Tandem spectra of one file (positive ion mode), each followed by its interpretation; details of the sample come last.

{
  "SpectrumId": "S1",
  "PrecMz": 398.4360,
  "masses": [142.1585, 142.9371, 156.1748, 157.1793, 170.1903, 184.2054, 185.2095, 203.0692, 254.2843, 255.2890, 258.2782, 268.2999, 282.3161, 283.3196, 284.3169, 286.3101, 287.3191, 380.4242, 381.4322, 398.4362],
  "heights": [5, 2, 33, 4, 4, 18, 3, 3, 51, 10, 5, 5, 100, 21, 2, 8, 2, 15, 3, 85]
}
Tentatively decyl-hydroxy-dioctylazanium, CCCCCCCCCC[N+](O)(CCCCCCCC)CCCCCCCC or a related isomer (C26H56NO, [M]+). Class: Organonitrogen compounds. (p = 0.63). Observed at 8.7 min.
Peak assignments: 398.4362 = C26H56NO+ precursor | 380.4242 = C26H54N+ loss of H2O | 286.3101 = C18H40NO+ loss of C8H16 | 282.3161 = C19H40N+ loss of C7H16O | 268.2999 = C18H38N+ loss of C8H18O | 254.2843 = C17H36N+ loss of C9H20O | 184.2054 = C12H26N+ | 156.1748 = C10H22N+ | 142.1585 = C9H20N+
Chance of each structure for C26H56NO [M]+: 0.63 decyl-hydroxy-dioctylazanium, CCCCCCCCCC[N+](O)(CCCCCCCC)CCCCCCCC | 0.37 other

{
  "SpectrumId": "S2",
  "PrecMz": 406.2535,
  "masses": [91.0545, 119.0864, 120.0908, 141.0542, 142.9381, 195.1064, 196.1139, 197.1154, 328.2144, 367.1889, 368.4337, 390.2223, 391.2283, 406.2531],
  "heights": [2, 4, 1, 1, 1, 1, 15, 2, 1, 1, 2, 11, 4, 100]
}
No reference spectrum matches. No formula scored well. Small ions: 119.0864 C9H11+, 91.0545 C7H7+. Observed at 9.2 min.

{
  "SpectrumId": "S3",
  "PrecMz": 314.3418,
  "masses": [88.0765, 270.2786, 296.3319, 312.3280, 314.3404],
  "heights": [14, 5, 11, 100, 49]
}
Tentative composition C20H44NO+. Observed at 9.4 min.

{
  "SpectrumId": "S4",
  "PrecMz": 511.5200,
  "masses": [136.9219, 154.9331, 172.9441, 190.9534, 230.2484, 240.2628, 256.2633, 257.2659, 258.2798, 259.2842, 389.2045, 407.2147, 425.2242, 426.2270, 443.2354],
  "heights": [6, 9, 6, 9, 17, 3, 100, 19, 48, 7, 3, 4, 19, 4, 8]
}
Tentative composition C32H67N2O2+. (p = 0.79). Observed at 8.4 min.
Peak assignments: 258.2798 = C16H36NO+ | 256.2633 = C16H34NO+ | 230.2484 = C14H32NO+

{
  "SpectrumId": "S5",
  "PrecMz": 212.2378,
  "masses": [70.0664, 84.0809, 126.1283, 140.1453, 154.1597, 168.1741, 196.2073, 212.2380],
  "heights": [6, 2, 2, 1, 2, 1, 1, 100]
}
Composition C14H30N+; not identified further. (p = 1.00). Observed at 9.5 min.
Peak assignments: 212.2380 = C14H30N+ precursor | 196.2073 = C13H26N+ loss of CH4 | 168.1741 = C11H22N+ loss of C3H8 | 154.1597 = C10H20N+ loss of C4H10 | 126.1283 = C8H16N+ loss of C6H14 | 84.0809 = C5H10N+ loss of C9H20

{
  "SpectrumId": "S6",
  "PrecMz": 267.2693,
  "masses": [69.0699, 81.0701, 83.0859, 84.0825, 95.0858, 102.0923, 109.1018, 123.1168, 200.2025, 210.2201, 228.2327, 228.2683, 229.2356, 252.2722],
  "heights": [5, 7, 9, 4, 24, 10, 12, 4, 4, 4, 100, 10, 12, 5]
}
C18H35O+; most likely C18H34O as [M+H]+. No structure assigned. Some main peaks are unassigned, so the spectrum may be mixed. Observed at 8.5 min.

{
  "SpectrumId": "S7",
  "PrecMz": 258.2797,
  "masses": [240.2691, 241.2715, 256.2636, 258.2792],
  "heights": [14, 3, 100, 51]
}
Composition C16H36NO+; not identified further. Observed at 8.7 min.

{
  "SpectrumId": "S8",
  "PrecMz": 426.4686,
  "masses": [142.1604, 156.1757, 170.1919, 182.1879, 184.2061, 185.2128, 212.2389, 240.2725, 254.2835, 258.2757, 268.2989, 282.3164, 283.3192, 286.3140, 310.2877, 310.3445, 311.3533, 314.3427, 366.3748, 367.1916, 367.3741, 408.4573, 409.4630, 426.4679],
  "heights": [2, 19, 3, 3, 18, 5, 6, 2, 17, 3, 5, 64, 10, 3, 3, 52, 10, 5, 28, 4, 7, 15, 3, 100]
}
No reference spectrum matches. No formula scored well. Mass differences fit H2O to 408.4573. Small ions: 156.1757 C10H22N+. Observed at 9.3 min.

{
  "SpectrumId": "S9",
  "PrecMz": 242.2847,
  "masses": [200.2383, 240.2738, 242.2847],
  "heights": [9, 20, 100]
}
Composition C16H36N+; not identified further. Observed at 8.3 min.

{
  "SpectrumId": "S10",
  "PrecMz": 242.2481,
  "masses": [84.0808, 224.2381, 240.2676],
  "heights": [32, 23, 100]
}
C15H32NO+; most likely C15H31NO as [M+H]+. No structure assigned. Observed at 8.8 min.

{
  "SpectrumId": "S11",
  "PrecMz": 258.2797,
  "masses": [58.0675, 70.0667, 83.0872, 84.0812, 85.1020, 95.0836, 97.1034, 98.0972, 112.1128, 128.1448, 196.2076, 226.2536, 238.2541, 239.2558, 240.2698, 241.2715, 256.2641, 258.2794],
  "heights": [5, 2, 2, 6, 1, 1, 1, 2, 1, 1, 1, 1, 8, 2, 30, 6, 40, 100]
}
Composition C16H36NO+; not identified further. Observed at 9.2 min.

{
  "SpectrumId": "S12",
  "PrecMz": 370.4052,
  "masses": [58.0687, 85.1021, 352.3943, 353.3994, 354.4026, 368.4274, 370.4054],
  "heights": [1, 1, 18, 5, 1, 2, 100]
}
C24H52NO+; most likely C24H51NO as [M+H]+. No structure assigned. (p = 0.88). Observed at 9.5 min.
Peak assignments: 370.4054 = C24H52NO+ precursor | 352.3943 = C24H50N+ loss of H2O
Chance of each structure for C24H51NO [M+H]+: 0.08 CCCCCCCCCCCCCCCCCCCCCNCC(C)O (in silico) | 0.05 1-aminotetracosan-2-ol, CCCCCCCCCCCCCCCCCCCCCCC(O)CN | 0.87 other

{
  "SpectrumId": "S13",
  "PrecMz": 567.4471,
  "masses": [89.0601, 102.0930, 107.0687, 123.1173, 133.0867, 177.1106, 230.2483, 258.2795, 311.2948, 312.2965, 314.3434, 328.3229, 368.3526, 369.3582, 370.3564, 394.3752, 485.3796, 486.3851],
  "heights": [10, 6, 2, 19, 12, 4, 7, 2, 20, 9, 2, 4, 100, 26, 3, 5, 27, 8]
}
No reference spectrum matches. No formula scored well. Small ions: 133.0867 C6H13O3+, 123.1173 C9H15+, 89.0601 C4H9O2+. Observed at 8.6 min.

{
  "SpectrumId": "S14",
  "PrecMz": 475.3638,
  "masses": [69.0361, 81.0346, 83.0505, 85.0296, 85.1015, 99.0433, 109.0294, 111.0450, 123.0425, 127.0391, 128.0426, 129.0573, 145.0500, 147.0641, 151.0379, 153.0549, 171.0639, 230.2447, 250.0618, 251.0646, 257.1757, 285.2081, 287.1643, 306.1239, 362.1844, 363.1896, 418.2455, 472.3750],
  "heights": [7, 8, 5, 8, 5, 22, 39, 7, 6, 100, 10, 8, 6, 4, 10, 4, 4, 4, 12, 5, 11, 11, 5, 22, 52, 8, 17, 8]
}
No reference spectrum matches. No formula scored well. Small ions: 145.0500 C6H9O4+, 127.0391 C6H7O3+, 111.0450 C6H7O2+, 109.0294 C6H5O2+. Observed at 9.1 min.

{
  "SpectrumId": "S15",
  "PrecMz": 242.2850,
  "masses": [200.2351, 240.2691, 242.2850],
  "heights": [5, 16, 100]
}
Composition C16H36N+; not identified further. Observed at 9.5 min.

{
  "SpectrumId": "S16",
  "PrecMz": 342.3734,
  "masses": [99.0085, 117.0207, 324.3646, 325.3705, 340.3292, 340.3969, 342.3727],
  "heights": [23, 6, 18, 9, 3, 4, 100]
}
Tentative composition C22H48NO+. Observed at 9.3 min.

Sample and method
Source given for the study: food metagenome
Mass spectrometer: maXis
Method: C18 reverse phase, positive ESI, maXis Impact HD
Extract: ethanol-water (9:1)
Title: GFOP - Food - Plate1-26;28
